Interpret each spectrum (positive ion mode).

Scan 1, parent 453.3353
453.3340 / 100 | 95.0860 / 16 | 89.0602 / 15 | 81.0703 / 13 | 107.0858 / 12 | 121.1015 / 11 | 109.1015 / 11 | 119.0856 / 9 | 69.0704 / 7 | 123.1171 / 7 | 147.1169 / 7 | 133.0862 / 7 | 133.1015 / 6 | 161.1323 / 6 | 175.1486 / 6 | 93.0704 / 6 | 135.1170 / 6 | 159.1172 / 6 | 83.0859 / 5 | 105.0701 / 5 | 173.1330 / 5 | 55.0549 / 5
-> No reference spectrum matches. No confident formula. Small ions: 173.1330 C13H17+, 161.1323 C12H17+, 159.1172 C12H15+, 123.1171 C9H15+, 119.0856 C9H11+, 109.1015 C8H13+, 107.0858 C8H11+, 105.0701 C8H9+, 95.0860 C7H11+, 93.0704 C7H9+, 89.0602 C4H9O2+, 83.0859 C6H11+, 81.0703 C6H9+, 69.0704 C5H9+, 55.0549 C4H7+. Often a marker: 89.0602 (polyethylene glycol unit); isomers are possible. tR 7.6 min.

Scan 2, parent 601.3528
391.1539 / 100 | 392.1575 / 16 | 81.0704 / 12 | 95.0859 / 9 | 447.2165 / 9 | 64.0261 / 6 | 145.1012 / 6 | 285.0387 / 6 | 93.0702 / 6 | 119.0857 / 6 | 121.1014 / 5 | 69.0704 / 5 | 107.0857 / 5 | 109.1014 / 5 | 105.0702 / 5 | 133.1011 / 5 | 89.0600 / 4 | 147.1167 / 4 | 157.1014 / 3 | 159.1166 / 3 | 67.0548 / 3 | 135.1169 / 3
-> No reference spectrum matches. No confident formula. Small ions: 145.1012 C11H13+, 119.0857 C9H11+, 95.0859 C7H11+, 93.0702 C7H9+, 81.0704 C6H9+, 69.0704 C5H9+. tR 7.7 min.

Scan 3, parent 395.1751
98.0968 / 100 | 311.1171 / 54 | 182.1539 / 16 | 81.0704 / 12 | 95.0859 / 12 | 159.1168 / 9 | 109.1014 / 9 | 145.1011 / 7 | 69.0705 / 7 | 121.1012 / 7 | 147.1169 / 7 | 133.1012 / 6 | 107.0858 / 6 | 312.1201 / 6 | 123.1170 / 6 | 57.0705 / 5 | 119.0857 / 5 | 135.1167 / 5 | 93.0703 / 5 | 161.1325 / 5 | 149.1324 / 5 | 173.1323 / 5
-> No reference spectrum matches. No confident formula. Small ions: 161.1325 C12H17+, 159.1168 C12H15+, 145.1011 C11H13+, 123.1170 C9H15+, 119.0857 C9H11+, 109.1014 C8H13+, 107.0858 C8H11+, 98.0968 C6H12N+, 95.0859 C7H11+, 93.0703 C7H9+, 81.0704 C6H9+, 69.0705 C5H9+, 57.0705 C4H9+. tR 7.7 min.

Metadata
Species: Euphorbiaceae
MS platform: Q-Exactive Plus
Preparation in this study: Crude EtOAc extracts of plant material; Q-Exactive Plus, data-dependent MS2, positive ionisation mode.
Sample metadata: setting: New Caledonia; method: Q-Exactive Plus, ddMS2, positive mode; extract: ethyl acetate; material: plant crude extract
Title: New Caledonian Euphorbiaceae part1
MassIVE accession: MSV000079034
